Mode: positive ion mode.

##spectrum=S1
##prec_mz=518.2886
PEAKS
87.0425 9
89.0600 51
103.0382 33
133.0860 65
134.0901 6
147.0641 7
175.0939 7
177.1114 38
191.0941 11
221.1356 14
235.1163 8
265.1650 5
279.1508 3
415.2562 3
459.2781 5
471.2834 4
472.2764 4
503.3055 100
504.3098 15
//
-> Fragments with one fitting formula: 133.0860 C6H13O3+, 103.0382 C4H7O3+, 89.0600 C4H9O2+. RT 2.9 min.

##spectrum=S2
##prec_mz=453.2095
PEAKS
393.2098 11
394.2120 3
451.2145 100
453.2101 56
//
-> Composition C18H38KO10+; not identified further. Another ion of the same compound would help confirm this. Some main peaks are unassigned, so the spectrum may be mixed. RT 2.6 min.

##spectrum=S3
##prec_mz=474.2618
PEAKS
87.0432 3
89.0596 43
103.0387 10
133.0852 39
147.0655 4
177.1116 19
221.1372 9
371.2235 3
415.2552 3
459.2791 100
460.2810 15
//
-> Fragments with one fitting formula: 103.0387 C4H7O3+, 89.0596 C4H9O2+. RT 2.7 min.

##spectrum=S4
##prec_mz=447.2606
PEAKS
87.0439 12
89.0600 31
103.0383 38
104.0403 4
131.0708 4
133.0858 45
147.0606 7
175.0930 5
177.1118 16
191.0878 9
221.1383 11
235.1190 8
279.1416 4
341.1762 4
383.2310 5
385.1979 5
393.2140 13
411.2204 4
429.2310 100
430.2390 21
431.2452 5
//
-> Fragments with one fitting formula: 103.0383 C4H7O3+, 89.0600 C4H9O2+, 87.0439 C4H7O2+. RT 2.7 min.

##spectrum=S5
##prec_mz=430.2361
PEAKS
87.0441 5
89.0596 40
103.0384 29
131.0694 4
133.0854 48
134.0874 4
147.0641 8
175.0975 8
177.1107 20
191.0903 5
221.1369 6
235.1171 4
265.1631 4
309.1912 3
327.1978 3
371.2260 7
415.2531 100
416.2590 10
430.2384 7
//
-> Fragments with one fitting formula: 103.0384 C4H7O3+, 89.0596 C4H9O2+, 87.0441 C4H7O2+. RT 2.6 min.

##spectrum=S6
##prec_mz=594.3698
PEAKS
87.0443 7 C4H7O2+
89.0596 68 C4H9O2+
90.0629 4
131.0693 4
133.0853 77 C6H13O3+
134.0887 7
175.0977 5
177.1115 56 C8H17O4+
178.1163 7
221.1373 13 C10H21O5+
265.1635 9 C12H25O6+
283.1760 5 C12H27O7+
309.1902 6 C14H29O7+
327.1986 7
353.2173 4
371.2224 3
397.2397 5
503.3017 3
547.3315 5 C24H51O13+ (loss of CH5NO)
591.3590 100
592.3636 40
594.3683 6
//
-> C25H56NO14+; most likely C25H52O14 as [M+NH4]+. No structure assigned. RT 2.9 min.
Ranked candidates for C25H52O14 [M+NH4]+: OCCOCCOCCOCCOCCOCCOCCOCCOCCOCCOCCOCCOCO (in silico) 0.08; OCCOCCOCCOCCOCCOCCOCCOCCOCCOCCOCCOCC(O)CO (in silico) 0.05; none of these 0.87

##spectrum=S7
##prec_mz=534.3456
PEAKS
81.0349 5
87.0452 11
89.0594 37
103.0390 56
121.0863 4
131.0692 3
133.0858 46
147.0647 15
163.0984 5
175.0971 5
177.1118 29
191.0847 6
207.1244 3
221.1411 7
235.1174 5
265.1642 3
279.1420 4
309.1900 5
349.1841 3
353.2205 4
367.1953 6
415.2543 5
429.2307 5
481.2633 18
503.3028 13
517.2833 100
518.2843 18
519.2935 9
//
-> Losses from the precursor: CH5N to 503.3028. Fragments with one fitting formula: 103.0390 C4H7O3+, 89.0594 C4H9O2+. RT 2.8 min.

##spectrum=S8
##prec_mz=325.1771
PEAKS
81.0357 7
83.0825 6
95.0835 7
126.0905 100 C7H12NO+
127.0796 6
133.0192 7
135.0024 5 C2H3N2O5+
136.0772 34
153.0713 6
154.0863 6 C8H12NO2+
177.1153 5
182.0748 5
183.0654 5 C9H11O4+
187.1124 6 C13H15O+
200.0832 11 C13H12O2+•
213.0929 5
239.0856 6
251.0783 5
268.7887 5
280.1175 6 C14H18NO5+ (loss of C2H7N)
285.2920 11
301.9995 7
302.8447 6
303.2960 6
304.1334 14
308.1515 6
308.1844 5
322.1121 5
//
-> C16H25N2O5+; most likely C16H24N2O5 as [M+H]+. No structure assigned. A better scan would help confirm this. RT 2.9 min.

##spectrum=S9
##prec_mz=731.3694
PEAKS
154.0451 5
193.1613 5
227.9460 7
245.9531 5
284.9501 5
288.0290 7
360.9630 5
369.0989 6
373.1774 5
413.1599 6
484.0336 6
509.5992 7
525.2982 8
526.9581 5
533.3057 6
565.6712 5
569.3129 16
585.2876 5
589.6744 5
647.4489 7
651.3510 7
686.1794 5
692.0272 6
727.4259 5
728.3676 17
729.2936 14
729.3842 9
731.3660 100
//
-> Tentative composition C30H60NaO18+. Another ion of the same compound would help confirm this. RT 2.8 min.

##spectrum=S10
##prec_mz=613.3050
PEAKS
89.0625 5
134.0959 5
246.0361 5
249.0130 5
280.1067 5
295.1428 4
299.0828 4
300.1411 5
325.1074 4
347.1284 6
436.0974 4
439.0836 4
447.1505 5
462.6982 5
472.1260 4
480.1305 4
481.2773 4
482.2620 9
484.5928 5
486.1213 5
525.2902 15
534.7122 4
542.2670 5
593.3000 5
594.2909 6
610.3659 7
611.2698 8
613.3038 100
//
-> Losses from the precursor: HF to 593.3000. Fragments with one fitting formula: 134.0959 C9H12N+. RT 2.7 min.

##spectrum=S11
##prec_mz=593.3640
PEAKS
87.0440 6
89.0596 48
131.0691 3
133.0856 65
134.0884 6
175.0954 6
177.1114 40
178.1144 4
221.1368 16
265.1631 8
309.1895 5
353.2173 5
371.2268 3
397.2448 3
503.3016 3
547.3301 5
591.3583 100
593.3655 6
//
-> Fragments with one fitting formula: 89.0596 C4H9O2+, 87.0440 C4H7O2+. RT 3.0 min.

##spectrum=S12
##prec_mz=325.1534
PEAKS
89.0615 8
122.0604 5 C7H8NO+
126.0908 12 C7H12NO+
131.0453 7 C4H7N2O3+
136.0751 41 C8H10NO+
137.0733 7
144.0742 7
147.0401 7
149.0368 7
160.9792 5
160.9950 7
164.0699 100 C9H10NO2+
165.0680 9
166.0968 5
177.0589 7
182.0810 96 C9H12NO3+
183.0830 16
185.1077 5 C12H13N2+
194.1186 7
211.0550 6
218.8525 5
231.0378 5
246.9706 5
256.0435 6
277.0922 8
284.9938 7
300.9937 8
323.1470 5
//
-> Tentative composition C19H21N2O3+. A better scan would help confirm this. RT 3.0 min.

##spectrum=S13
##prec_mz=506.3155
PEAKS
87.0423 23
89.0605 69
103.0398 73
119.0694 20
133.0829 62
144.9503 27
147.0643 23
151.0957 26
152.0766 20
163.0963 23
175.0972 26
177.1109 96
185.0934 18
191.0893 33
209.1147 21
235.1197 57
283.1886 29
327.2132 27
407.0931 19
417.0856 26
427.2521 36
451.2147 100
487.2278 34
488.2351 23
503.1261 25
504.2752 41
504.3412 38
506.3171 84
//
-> Tentative composition C21H48NO12+. A better scan would help confirm this. Some main peaks are unassigned, so the spectrum may be mixed. RT 2.8 min.

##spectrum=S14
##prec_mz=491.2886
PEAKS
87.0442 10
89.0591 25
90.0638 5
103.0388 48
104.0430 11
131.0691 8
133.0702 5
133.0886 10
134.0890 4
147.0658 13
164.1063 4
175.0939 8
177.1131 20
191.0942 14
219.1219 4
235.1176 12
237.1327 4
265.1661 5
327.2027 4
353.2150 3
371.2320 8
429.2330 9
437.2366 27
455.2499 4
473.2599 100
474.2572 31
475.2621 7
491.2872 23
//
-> Tentative composition C28H44O5P+. This spectrum alone may not be enough to confirm it. RT 2.8 min.

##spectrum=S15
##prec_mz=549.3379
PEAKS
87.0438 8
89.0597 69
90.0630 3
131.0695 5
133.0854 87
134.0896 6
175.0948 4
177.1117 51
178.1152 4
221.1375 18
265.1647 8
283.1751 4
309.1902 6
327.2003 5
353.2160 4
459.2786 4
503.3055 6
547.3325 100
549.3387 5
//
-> Fragments with one fitting formula: 89.0597 C4H9O2+, 87.0438 C4H7O2+. RT 2.9 min.

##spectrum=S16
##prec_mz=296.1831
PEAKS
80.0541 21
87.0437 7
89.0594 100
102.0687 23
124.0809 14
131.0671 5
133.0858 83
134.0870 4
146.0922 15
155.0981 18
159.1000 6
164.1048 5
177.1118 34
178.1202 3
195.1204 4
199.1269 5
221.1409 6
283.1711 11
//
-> Fragments with one fitting formula: 89.0594 C4H9O2+, 87.0437 C4H7O2+. RT 3.0 min.

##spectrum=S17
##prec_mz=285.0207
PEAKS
92.0477 14
108.0435 10 C6H6NO+
109.0457 4
130.0123 3
156.0108 100 C6H6NO2S+
157.0120 6
285.0212 74 precursor
//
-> [M+H]+ of C10H9ClN4O2S; a weak lead is Sulfaclozine, Nc1ccc(S(=O)(=O)Nc2cncc(Cl)n2)cc1 or something close to it. A better scan would help confirm this. RT 2.8 min.
Ranked candidates for C10H9ClN4O2S [M+H]+: Sulfachloropyridazine, Nc1ccc(S(=O)(=O)Nc2ccc(Cl)nn2)cc1 0.30; Sulfaclozine, Nc1ccc(S(=O)(=O)Nc2cncc(Cl)n2)cc1 0.30; none of these 0.40

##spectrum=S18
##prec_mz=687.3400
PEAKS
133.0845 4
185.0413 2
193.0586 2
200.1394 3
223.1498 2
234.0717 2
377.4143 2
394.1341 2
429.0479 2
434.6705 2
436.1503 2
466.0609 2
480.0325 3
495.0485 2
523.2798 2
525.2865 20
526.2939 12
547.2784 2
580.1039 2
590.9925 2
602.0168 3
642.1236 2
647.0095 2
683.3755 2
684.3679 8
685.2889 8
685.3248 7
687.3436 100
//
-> Tentative composition C28H56NaO17+. A better scan would help confirm this. RT 2.7 min.

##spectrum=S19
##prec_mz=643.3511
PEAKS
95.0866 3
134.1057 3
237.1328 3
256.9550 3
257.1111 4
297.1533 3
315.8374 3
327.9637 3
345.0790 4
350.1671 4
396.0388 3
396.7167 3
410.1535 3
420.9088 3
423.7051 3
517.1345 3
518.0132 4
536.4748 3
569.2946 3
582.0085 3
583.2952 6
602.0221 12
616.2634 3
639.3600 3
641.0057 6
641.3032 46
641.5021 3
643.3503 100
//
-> Tentative composition C27H56NaO15+. Another ion of the same compound would help confirm this. RT 3.0 min.

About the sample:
Organism: Homo sapiens
Instrument: maXis impact HD
Preparation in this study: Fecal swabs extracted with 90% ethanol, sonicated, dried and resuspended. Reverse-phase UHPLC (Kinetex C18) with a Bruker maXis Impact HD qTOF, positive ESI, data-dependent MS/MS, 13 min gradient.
Extract: 90% ethanol-water
Material: stool (fecal swab)
Method: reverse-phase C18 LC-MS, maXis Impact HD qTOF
Dataset: American Gut Phase 1 - Metabolomics
Tags: human, stool, fecal, metabolome
